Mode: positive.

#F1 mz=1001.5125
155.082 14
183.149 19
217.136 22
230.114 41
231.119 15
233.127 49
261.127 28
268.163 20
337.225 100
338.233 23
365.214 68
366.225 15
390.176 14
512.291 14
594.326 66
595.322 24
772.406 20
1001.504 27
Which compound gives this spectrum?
Ion formula probably C50H69N10O12+. This scan alone may not settle the call. Retention time: 2.9 min.
Peak formulas, by exact mass: 155.082 C7H11N2O2+; 183.149 C10H19N2O+; 217.136 C13H17N2O+; 1001.504 C50H69N10O12+ precursor
Candidates for C50H68N10O12 [M+H]+, with the chance of each: CCC(C)C(NC(=O)C1CCCN1C(=O)CNC(=O)C1CCCN1C(=O)C(Cc1ccccc1)NC(=O)C1CCCN1C(=O)C(N)Cc1ccc(O)cc1)C(=O)N1CCCC1C(=O)NC(CC(N)=O)C(=O)O, p=0.22; not listed, p=0.78

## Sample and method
Source: Pseudomonas aeruginosa
MS platform: microTOF LC
This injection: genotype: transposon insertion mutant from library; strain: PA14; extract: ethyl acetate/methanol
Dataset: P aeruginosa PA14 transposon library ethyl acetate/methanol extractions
Keywords: proteomics
Repository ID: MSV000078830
